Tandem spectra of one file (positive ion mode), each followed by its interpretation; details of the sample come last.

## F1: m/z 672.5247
strong (>30%): 57.0708 [C4H9+] 83.0842 89.0596 [C4H9O2+] 117.0880 133.0852 [C6H13O3+] 177.1107 221.1310 329.3075 [C23H39N+•] 655.4985 [C34H71O11+] 656.4977 672.5190 [C34H74NO11+ precursor]
medium (5-30%): 71.0837 85.1004 [C6H13+] 90.0628 127.1463 134.0890 175.0952 178.1146 265.1660 [C15H23NO3+•] 285.2758 459.2820 [C20H43O11+] 460.2828 527.4089 612.4703 [C31H66NO10+] 619.2643 639.4849
Call: Tentative composition C34H74NO11+. Likely class: Organooxygen compounds. RT 6.5 min.

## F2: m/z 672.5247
strong (>30%): 57.0698 [C4H9+] 89.0599 [C4H9O2+]
medium (5-30%): 72.0892 73.0634 85.0996 87.0439 [C4H7O2+] 133.0846 183.0792
weak (<5%): 71.0866 111.1152 160.0933
Call: Tentative composition C34H74NO11+. This scan alone may not settle the call. RT 6.5 min.
Ranked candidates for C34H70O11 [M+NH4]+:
CCCCCCCCCCCCCCOCCOCCOCCOCCOCCOCCOCCOCCOCCOCCO (0.24)
CCCCCCCCCCOCCOCCOCCOCCOCCOCCOCCOCCOCCOCCOCCCC (0.07)
CCCCCCCCOCCOCCOCCOCCOCCOCCOCCOCCOCCOCCOCCCCCC (0.03)
something else (0.66)

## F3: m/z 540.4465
strong (>30%): 89.0593
medium (5-30%): 55.0553 57.0331 [C3H5O+] 57.0691 [C4H9+] 59.0493 [C3H7O+] 69.0334 [C4H5O+] 69.0690 [C5H9+] 87.0435 [C4H7O2+] 97.1005 [C7H13+] 117.0885 119.0828 133.0875 134.0881 151.1371 239.0938 256.2616 451.8749 468.4581
weak (<5%): 88.0758 383.3461 482.2619
Call: Tentative composition C28H62NO8+. RT 6.5 min.
Ranked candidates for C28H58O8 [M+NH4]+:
CCCCCCCCCCCCCCOCCOCCOCCOCCOCCOCCOCCO (0.38)
something else (0.62)

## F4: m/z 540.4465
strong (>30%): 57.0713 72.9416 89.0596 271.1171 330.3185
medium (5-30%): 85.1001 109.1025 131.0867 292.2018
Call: Tentative composition C28H62NO8+. RT 6.5 min.

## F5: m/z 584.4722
strong (>30%): 89.0599 [C4H9O2+]
medium (5-30%): 71.0845 [C5H11+] 73.0275 [C3H5O2+] 87.0441 [C4H7O2+] 133.0846 161.1150 284.2615 300.2892 [C18H38NO2+]
weak (<5%): 57.0689 [C4H9+] 85.1011 [C6H13+]
Call: Tentatively CCCCCCCCCCCCCCOCCOCCOCCOCCOCCOCCOCCOCCO or a related isomer (C30H62O9, [M+NH4]+). Likely class: Organooxygen compounds. RT 6.5 min.
Ranked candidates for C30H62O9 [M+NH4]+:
CCCCCCCCCCCCCCOCCOCCOCCOCCOCCOCCOCCOCCO (0.57)
something else (0.43)

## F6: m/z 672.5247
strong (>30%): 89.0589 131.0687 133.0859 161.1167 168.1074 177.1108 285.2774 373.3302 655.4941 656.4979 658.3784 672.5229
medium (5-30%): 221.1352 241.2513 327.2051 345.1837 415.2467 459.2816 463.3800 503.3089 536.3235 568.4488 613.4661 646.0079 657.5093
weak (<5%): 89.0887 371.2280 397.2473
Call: Tentative composition C34H74NO11+. RT 6.5 min.

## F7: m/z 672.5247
strong (>30%): 71.0850 [C5H11+] 89.0597 [C4H9O2+]
medium (5-30%): 57.0700 [C4H9+] 69.0700 [C5H9+] 90.0621 119.0818 133.0837
weak (<5%): 74.9315 85.1014 299.1089 327.1307
Call: Tentatively CCCCCCCCCCCCCCOCCOCCOCCOCCOCCOCCOCCOCCOCCOCCO or a related isomer (C34H70O11, [M+NH4]+). Likely class: Organooxygen compounds. RT 6.5 min.
Ranked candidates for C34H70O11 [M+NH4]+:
CCCCCCCCCCCCCCOCCOCCOCCOCCOCCOCCOCCOCCOCCOCCO (0.57)
something else (0.43)

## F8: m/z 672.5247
strong (>30%): 89.0588 [C4H9O2+] 133.0839
medium (5-30%): 57.0708 [C4H9+] 69.0680 83.0858 [C6H11+] 131.0843 177.1117 221.1360 227.1994 [C14H27O2+] 281.1529 [C19H21O2+] 285.2762 286.2850 288.2569 324.1199 330.3062 374.3326 459.2805 [C20H43O11+] 480.3947 617.3660 655.4986 [C34H71O11+] 656.5107 672.5317 [C34H74NO11+ precursor]
weak (<5%): 392.3443 505.4115 523.4111
Call: Tentative composition C34H74NO11+. RT 6.5 min.
Ranked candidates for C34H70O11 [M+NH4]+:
CCCCCCCCCCCCCCOCCOCCOCCOCCOCCOCCOCCOCCOCCOCCO (0.15)
something else (0.85)

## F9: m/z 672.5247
strong (>30%): 71.0853 [C5H11+] 73.0647 [C4H9O+] 89.0602 [C4H9O2+] 90.0634 121.0995 133.0848 248.1505 [C11H22NO5+] 413.2707
medium (5-30%): 57.0688 69.0706 [C5H9+] 85.1001 112.0885
Call: Tentative composition C34H74NO11+. RT 6.5 min.

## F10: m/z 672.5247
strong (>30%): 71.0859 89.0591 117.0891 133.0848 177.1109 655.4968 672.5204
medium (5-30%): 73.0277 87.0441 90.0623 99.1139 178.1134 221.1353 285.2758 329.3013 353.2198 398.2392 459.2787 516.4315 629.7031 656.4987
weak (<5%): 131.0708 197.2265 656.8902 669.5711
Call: Tentative composition C34H74NO11+. This scan alone may not settle the call. RT 6.5 min.

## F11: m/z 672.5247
strong (>30%): 85.1011 [C6H13+] 89.0595 [C4H9O2+]
medium (5-30%): 57.0692 [C4H9+] 58.0736 71.0853 [C5H11+] 73.0277 [C3H5O2+] 86.1033 87.0434 [C4H7O2+] 102.0685 133.0851 [C6H13O3+] 183.9738 286.2683 507.3430
weak (<5%): 177.1098 335.0578
Call: Tentatively CCCCCCCCCCCCCCOCCOCCOCCOCCOCCOCCOCCOCCOCCOCCO or a related isomer (C34H70O11, [M+NH4]+). Likely class: Organooxygen compounds. RT 6.5 min.
Ranked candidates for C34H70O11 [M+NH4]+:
CCCCCCCCCCCCCCOCCOCCOCCOCCOCCOCCOCCOCCOCCOCCO (0.56)
something else (0.44)

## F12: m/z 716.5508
strong (>30%): 57.0700 [C4H9+] 71.0865 [C5H11+] 85.1014 [C6H13+] 89.0592 [C4H9O2+]
medium (5-30%): 57.0328 [C3H5O+] 72.0899 90.0623 189.1226 290.1233 [C12H20NO7+]
weak (<5%): 124.0754 133.0837
Call: Tentatively CCCCCCCCCCCCCCOCCOCCOCCOCCOCCOCCOCCOCCOCCOCCOCCO or a related isomer (C36H74O12, [M+NH4]+). RT 6.5 min.
Ranked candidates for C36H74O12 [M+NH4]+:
CCCCCCCCCCCCCCOCCOCCOCCOCCOCCOCCOCCOCCOCCOCCOCCO (0.37)
CCCCCCCCCCCCOCCOCCOCCOCCOCCOCCOCCOCCOCCOCCOCCOCC (0.05)
something else (0.58)

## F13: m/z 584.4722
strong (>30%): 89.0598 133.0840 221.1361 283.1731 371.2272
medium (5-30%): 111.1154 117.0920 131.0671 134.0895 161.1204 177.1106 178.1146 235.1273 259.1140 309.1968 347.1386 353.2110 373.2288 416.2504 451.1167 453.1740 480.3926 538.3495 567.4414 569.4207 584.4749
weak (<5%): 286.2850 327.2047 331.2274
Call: Tentatively CCCCCCCCCCCCCCOCCOCCOCCOCCOCCOCCOCCOCCO or a related isomer (C30H62O9, [M+NH4]+). RT 6.5 min.

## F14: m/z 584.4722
strong (>30%): 57.0708 [C4H9+] 71.0855 [C5H11+] 73.0273 87.0439 [C4H7O2+] 89.0602 [C4H9O2+] 90.0628 111.0777 141.1256 264.1595 [C15H22NO3+]
medium (5-30%): 55.0548 [C4H7+] 88.0749 133.0839 383.2906
weak (<5%): 312.1625
Call: Tentative composition C30H66NO9+. RT 6.5 min.

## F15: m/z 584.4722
strong (>30%): 57.0699 [C4H9+] 135.1154
medium (5-30%): 89.0593 [C4H9O2+] 136.9900 555.4664
Call: Tentative composition C30H66NO9+. RT 6.5 min.
Ranked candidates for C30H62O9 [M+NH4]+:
CCCCCCCCCCCCCCOCCOCCOCCOCCOCCOCCOCCOCCO (0.36)
something else (0.64)

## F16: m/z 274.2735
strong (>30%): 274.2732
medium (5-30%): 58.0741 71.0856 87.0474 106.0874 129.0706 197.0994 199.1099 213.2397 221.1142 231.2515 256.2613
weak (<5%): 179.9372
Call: Tentative composition C16H36NO2+. RT 6.6 min.

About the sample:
Source: Tunicata
MS platform: 6545 Q-TOF LC/MS
Preparation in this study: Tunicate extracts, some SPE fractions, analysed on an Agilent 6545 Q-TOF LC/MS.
Run details: method: Agilent 6545 Q-TOF LC/MS; material: tunicate
Project: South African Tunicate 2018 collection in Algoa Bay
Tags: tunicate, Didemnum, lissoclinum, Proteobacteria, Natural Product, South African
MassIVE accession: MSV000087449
